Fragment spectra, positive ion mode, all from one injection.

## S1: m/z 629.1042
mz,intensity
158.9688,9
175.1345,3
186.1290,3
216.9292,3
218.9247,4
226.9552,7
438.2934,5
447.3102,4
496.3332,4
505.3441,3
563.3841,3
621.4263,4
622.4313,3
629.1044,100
Likely inorganic or metal-containing ion. This scan alone may not settle the call. (p = 0.77). Observed at 10.9 min.

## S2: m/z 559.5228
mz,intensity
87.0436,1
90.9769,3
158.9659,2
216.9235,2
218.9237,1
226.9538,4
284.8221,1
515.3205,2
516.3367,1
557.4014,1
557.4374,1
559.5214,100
The ion is C34H68N2NaO2+. Another ion of the same compound would help confirm this. Observed at 11.6 min.

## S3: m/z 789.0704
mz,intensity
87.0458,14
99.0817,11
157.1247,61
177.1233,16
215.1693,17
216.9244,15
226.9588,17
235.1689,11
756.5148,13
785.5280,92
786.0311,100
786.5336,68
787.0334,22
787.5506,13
Fragments with one fitting formula: 157.1247 C9H17O2+, 87.0458 C4H7O2+. Formula: undetermined. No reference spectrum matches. Observed at 10.8 min.

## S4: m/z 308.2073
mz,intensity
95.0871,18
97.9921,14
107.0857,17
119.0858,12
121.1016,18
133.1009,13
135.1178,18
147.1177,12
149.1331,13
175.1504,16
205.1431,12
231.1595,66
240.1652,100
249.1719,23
Fragments with one fitting formula: 95.0871 C7H11+. Formula: undetermined. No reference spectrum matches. Observed at 7.5 min.

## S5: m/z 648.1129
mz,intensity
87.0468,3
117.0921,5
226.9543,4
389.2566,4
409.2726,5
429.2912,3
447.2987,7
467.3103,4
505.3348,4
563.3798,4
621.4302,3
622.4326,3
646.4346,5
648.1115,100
Likely inorganic or metal-containing ion. This scan alone may not settle the call. (p = 0.77). Observed at 11.2 min.

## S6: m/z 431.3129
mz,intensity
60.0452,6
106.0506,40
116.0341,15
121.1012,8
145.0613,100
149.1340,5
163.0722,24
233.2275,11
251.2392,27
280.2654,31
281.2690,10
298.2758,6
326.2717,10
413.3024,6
Tentatively N-3-hydroxy-13-methyl-hexadecanoyl glycyl-serine, CC(C)CCCCCCCCCCCC(O)CC(=O)NCC(=O)NC(CO)C(=O)O or a related isomer (C22H42N2O6, [M+H]+). Class: Carboxylic acids and derivatives. (p = 0.64). Observed at 6.8 min.
Peaks:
- m/z 60.0452 C2H6NO+
- m/z 106.0506 C3H8NO3+
- m/z 116.0341 C4H6NO3+
- m/z 121.1012 C9H13+
- m/z 145.0613 C5H9N2O3+
- m/z 149.1340 C11H17+
- m/z 163.0722 C5H11N2O4+
- m/z 233.2275 C17H29+
- m/z 251.2392 C17H31O+
- m/z 280.2654 C18H34NO+
- m/z 298.2758 C18H36NO2+
- m/z 326.2717 C19H36NO3+
- m/z 413.3024 C22H41N2O5+ loss of H2O
Chance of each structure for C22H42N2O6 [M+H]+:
- 0.64 N-3-hydroxy-13-methyl-hexadecanoyl glycyl-serine, CC(C)CCCCCCCCCCCC(O)CC(=O)NCC(=O)NC(CO)C(=O)O
- 0.04 CCCCCCCCCCCCCCC(O)CC(=O)NCC(=O)NC(CO)C(=O)O (in silico)
- 0.32 not listed

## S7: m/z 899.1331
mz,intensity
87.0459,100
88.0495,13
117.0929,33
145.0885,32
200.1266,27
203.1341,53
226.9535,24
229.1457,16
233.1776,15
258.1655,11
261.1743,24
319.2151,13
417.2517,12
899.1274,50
Fragments with one fitting formula: 87.0459 C4H7O2+. Formula: undetermined. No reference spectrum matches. Observed at 10.8 min.

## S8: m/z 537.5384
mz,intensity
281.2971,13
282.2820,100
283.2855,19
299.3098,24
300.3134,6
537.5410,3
Tentatively N-[2-(hexadecanoylamino)ethyl]hexadecanamide, CCCCCCCCCCCCCCCC(=O)NCCNC(=O)CCCCCCCCCCCCCCC or a related isomer (C34H68N2O2, [M+H]+). Class: Fatty Acyls. (p = 0.68). Observed at 11.7 min.
Peaks:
- m/z 281.2971 C18H37N2+
- m/z 282.2820 C18H36NO+
- m/z 299.3098 C18H39N2O+
- m/z 537.5410 C34H69N2O2+ (precursor)
Chance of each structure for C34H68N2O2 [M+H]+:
- 0.68 N-[2-(hexadecanoylamino)ethyl]hexadecanamide, CCCCCCCCCCCCCCCC(=O)NCCNC(=O)CCCCCCCCCCCCCCC
- 0.32 not listed

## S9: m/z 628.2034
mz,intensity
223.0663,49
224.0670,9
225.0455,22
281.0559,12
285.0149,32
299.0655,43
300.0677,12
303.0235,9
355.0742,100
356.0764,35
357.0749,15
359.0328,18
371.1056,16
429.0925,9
Likely siloxane background ion. This scan alone may not settle the call. (p = 0.90). Observed at 9.1 min.

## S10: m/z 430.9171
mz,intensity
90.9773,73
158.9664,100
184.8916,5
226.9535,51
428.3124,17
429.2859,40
Probably not a sample metabolite as such: salt cluster ion, C6H6O12Na7+. (p = 0.84). Observed at 11.5 min.

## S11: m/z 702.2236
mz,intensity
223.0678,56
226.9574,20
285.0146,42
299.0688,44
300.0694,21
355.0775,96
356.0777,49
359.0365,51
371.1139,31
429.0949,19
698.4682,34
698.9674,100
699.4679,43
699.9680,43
Likely siloxane background ion. This scan alone may not settle the call. (p = 0.92). Observed at 9.7 min.

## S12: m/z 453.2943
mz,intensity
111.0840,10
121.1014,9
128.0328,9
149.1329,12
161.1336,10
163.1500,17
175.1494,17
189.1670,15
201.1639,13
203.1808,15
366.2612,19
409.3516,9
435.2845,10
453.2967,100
Tentatively N-3-hydroxy-13-methyl-hexadecanoyl glycyl-serine, CC(C)CCCCCCCCCCCC(O)CC(=O)NCC(=O)NC(CO)C(=O)O or a related isomer (C22H42N2O6, [M+Na]+). Class: Carboxylic acids and derivatives. Another ion of the same compound would help confirm this. (p = 0.59). Observed at 6.8 min.
Peaks:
- m/z 121.1014 C9H13+
- m/z 128.0328 C3H7NNaO3+
- m/z 149.1329 C11H17+
- m/z 161.1336 C12H17+
- m/z 163.1500 C12H19+
- m/z 175.1494 C13H19+
- m/z 189.1670 C14H21+
- m/z 203.1808 C15H23+
- m/z 366.2612 C19H37NNaO4+ loss of C3H5NO2
- m/z 435.2845 C22H40N2NaO5+ loss of H2O
- m/z 453.2967 C22H42N2NaO6+ (precursor)

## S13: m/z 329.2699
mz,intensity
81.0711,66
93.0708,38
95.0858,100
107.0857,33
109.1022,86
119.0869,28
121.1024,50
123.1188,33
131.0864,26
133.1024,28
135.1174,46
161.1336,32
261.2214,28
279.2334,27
A weak lead: FA 18:1;O2 methyl ester, C19H36O4, [M+H]+. (p = 0.58). Observed at 6.7 min.
Peaks:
- m/z 81.0711 C6H9+
- m/z 93.0708 C7H9+
- m/z 95.0858 C7H11+
- m/z 107.0857 C8H11+
- m/z 109.1022 C8H13+
- m/z 119.0869 C9H11+
- m/z 121.1024 C9H13+
- m/z 123.1188 C9H15+
- m/z 131.0864 C10H11+
- m/z 133.1024 C10H13+
- m/z 135.1174 C10H15+
- m/z 161.1336 C12H17+
- m/z 261.2214 C18H29O+ loss of CH8O3
- m/z 279.2334 C18H31O2+ loss of CH6O2

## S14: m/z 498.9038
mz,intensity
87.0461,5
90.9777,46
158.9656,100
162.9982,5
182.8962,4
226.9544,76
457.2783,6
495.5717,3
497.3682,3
Probably not a sample metabolite as such: salt cluster ion, C7H3O10F6Na6+. (p = 0.96). Observed at 11.8 min.

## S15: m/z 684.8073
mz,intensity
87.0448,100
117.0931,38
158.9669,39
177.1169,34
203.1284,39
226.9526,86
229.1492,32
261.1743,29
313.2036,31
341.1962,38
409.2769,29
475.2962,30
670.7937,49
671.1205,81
Fragments with one fitting formula: 117.0931 C6H13O2+, 87.0448 C4H7O2+. Formula: undetermined. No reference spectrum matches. Observed at 11.7 min.

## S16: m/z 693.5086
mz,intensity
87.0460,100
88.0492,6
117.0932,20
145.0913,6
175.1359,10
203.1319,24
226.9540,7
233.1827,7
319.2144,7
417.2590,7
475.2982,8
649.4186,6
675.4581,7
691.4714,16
Fragments with one fitting formula: 117.0932 C6H13O2+, 87.0460 C4H7O2+. Formula: undetermined. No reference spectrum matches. Observed at 9.6 min.

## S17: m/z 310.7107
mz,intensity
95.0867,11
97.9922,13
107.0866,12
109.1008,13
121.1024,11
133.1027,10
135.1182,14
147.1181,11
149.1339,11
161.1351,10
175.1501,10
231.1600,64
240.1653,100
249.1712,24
Fragments with one fitting formula: 107.0866 C8H11+, 95.0867 C7H11+. Formula: undetermined. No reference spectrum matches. Observed at 7.5 min.

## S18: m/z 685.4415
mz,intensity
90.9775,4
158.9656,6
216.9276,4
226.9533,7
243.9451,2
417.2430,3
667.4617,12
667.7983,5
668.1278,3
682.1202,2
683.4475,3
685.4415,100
The ion is C42H63NaO4P+. Another ion of the same compound would help confirm this. Observed at 11.6 min.

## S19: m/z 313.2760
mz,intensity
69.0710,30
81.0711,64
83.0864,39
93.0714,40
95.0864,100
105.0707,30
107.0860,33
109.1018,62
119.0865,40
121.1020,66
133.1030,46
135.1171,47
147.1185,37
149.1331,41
C19H37O3+; most likely C19H36O3 as [M+H]+. No structure assigned. (p = 0.79). Observed at 7.8 min.
Peaks:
- m/z 69.0710 C5H9+
- m/z 81.0711 C6H9+
- m/z 83.0864 C6H11+
- m/z 93.0714 C7H9+
- m/z 95.0864 C7H11+
- m/z 105.0707 C8H9+
- m/z 107.0860 C8H11+
- m/z 109.1018 C8H13+
- m/z 119.0865 C9H11+
- m/z 121.1020 C9H13+
- m/z 133.1030 C10H13+
- m/z 135.1171 C10H15+
- m/z 147.1185 C11H15+
- m/z 149.1331 C11H17+

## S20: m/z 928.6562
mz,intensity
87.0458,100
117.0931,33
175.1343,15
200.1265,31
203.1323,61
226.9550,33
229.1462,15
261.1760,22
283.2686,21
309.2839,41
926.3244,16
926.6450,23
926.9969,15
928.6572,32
Fragments with one fitting formula: 117.0931 C6H13O2+, 87.0458 C4H7O2+. Formula: undetermined. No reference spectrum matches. Observed at 11.0 min.

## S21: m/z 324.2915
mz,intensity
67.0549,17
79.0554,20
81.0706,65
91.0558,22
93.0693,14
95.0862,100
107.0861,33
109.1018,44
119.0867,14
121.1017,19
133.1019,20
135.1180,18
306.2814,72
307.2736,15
C20H38NO2+; most likely C20H37NO2 as [M+H]+. No structure assigned. (p = 0.98). Observed at 7.5 min.
Peaks:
- m/z 67.0549 C5H7+
- m/z 79.0554 C6H7+
- m/z 81.0706 C6H9+
- m/z 91.0558 C7H7+
- m/z 93.0693 C7H9+
- m/z 95.0862 C7H11+
- m/z 107.0861 C8H11+
- m/z 109.1018 C8H13+
- m/z 119.0867 C9H11+
- m/z 121.1017 C9H13+
- m/z 133.1019 C10H13+
- m/z 135.1180 C10H15+
- m/z 306.2814 C20H36NO+ loss of H2O

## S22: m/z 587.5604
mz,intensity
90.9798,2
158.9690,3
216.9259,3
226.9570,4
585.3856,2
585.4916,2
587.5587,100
Likely inorganic or metal-containing ion. (p = 0.80). Observed at 10.2 min.

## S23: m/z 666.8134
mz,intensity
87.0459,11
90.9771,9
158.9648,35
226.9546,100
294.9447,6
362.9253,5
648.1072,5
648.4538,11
Likely inorganic or metal-containing ion. (p = 0.80). Observed at 11.4 min.

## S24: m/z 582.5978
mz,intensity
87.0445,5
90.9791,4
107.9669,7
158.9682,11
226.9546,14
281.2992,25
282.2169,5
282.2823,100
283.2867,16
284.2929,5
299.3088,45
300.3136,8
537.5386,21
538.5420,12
Likely N-[2-(hexadecanoylamino)ethyl]octadecanamide, CCCCCCCCCCCCCCCCCC(=O)NCCNC(=O)CCCCCCCCCCCCCCC or a close isomer (C36H72N2O2, [M+NH4]+). (p = 0.72). Observed at 11.7 min.
Peaks:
- m/z 87.0445 C4H7O2+
- m/z 281.2992 C18H37N2+
- m/z 282.2823 C18H36NO+
- m/z 299.3088 C18H39N2O+
- m/z 537.5386 C34H69N2O2+ loss of C2H7N
Chance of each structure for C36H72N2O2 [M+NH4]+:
- 0.72 N-[2-(hexadecanoylamino)ethyl]octadecanamide, CCCCCCCCCCCCCCCCCC(=O)NCCNC(=O)CCCCCCCCCCCCCCC
- 0.28 not listed

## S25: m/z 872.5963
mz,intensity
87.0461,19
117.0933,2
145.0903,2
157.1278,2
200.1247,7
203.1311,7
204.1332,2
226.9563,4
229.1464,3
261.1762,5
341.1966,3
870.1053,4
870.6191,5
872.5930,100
Fragments with one fitting formula: 117.0933 C6H13O2+, 87.0461 C4H7O2+. Formula: undetermined. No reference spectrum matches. Observed at 10.6 min.

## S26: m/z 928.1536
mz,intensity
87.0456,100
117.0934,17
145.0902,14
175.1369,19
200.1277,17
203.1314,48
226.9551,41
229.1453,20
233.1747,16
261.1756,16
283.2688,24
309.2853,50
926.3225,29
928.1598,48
Fragments with one fitting formula: 117.0934 C6H13O2+, 87.0456 C4H7O2+. Formula: undetermined. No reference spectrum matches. Observed at 11.1 min.

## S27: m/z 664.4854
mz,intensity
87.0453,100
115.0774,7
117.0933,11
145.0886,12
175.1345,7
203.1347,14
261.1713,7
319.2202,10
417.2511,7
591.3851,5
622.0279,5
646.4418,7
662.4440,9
Fragments with one fitting formula: 117.0933 C6H13O2+, 115.0774 C6H11O2+, 87.0453 C4H7O2+. Formula candidates: C35H70NO8S+ (82% of fragment height). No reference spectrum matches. Observed at 9.4 min.

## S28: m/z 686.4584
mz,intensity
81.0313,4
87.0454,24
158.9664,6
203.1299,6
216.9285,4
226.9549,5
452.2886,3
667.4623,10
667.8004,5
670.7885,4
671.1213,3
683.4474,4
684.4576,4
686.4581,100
Fragments with one fitting formula: 87.0454 C4H7O2+. Formula: undetermined. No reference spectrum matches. Observed at 11.7 min.

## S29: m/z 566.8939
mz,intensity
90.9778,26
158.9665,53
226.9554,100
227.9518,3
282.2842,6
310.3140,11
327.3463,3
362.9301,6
Likely inorganic or metal-containing ion. (p = 0.80). Observed at 11.2 min.

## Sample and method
Source: Mus musculus
MS platform: maXis
Study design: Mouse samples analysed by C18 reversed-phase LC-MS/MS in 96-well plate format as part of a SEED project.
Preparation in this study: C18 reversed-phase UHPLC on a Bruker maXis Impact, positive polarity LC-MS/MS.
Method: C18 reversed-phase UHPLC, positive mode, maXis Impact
Title: SEED - select analysis files
MassIVE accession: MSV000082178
